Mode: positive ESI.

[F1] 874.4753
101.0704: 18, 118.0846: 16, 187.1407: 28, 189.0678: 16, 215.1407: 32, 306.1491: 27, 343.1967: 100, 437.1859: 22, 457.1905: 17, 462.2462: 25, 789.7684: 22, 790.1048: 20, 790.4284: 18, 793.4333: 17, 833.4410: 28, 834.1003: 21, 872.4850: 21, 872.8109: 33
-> Small ions: 118.0846 C5H12NO2+, 101.0704 C4H9N2O+. Observed at 6.1 min.

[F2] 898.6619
138.9745: 4, 146.9795: 5, 184.0722: 100, 185.0783: 5, 185.2117: 7, 316.1199: 4, 547.2390: 4, 602.5314: 4, 715.6204: 6, 717.6191: 4, 761.5898: 4 "C50H82O3P+ (C4H11NO4 lost)", 840.6233: 5 "C51H87NO6P+ (C3H6O lost)", 841.5952: 4, 846.0615: 5, 895.4122: 4, 896.7614: 4, 898.6751: 12
-> A weak lead: PC 46:7, C54H94NO8P, [M+H-H2O]+. This scan alone may not settle the call. Estimated probability 0.66. Observed at 9.9 min.

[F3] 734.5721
86.0956: 11 "C5H12N+", 120.0783: 10, 130.0646: 11 "C9H8N+", 136.0707: 15, 139.0736: 10 "C8H11O2+", 175.1127: 9, 184.0726: 100, 186.0723: 10, 379.2031: 12, 544.8193: 11, 576.8624: 9, 587.5511: 9, 629.3336: 9, 718.4006: 12, 728.9042: 10, 729.4103: 13, 732.9019: 11, 734.5687: 10 "precursor"
-> Tentative composition C40H81NO8P+. Likely class: Glycerophospholipids. Estimated probability 0.68. Observed at 13.5 min.

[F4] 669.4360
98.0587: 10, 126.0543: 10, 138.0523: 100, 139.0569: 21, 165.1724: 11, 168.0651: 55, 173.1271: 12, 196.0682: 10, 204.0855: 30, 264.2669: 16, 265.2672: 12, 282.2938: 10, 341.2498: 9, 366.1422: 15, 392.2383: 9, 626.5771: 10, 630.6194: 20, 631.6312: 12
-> Small ions: 126.0543 C6H8NO2+. Observed at 7.3 min.

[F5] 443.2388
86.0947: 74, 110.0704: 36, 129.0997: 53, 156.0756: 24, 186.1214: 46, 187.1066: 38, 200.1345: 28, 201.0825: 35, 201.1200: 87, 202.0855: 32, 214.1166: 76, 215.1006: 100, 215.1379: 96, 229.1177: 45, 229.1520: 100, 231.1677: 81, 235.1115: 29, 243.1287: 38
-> Small ions: 86.0947 C5H12N+. Observed at 3.3 min.

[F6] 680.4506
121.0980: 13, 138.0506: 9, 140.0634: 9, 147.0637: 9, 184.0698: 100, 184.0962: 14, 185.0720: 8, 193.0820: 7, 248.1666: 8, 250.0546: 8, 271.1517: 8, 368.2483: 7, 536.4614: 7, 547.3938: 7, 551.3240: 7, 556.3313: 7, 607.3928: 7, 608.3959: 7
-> Tentative composition C34H67NO10P+. Observed at 8.1 min.

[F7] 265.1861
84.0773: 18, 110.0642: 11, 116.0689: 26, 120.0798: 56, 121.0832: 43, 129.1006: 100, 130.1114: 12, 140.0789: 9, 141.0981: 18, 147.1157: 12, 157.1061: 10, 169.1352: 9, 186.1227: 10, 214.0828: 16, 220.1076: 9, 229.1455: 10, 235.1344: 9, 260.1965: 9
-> Small ions: 116.0689 C5H10NO2+. Observed at 3.1 min.

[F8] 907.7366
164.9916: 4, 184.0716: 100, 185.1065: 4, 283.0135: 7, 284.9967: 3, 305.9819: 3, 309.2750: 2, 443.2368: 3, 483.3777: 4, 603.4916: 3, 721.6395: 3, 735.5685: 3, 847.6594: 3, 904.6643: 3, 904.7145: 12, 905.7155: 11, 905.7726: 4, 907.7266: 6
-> A weak lead: PC O-46:5, C54H100NO7P, [M+H]+. The selected precursor is its M+1 isotope peak. Estimated probability 0.67. Observed at 9.9 min.

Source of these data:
Sample origin: Homo sapiens
MS platform: maXis
Run details: method: Bruker maXis Impact II, C18 reversed-phase LC-MS/MS; extract: ethyl acetate and methanol; clinical group: cystic fibrosis; material: sputum
Study: Longitudinal CF Sputum Samples
Tags: Cystic Fibrosis
Accession: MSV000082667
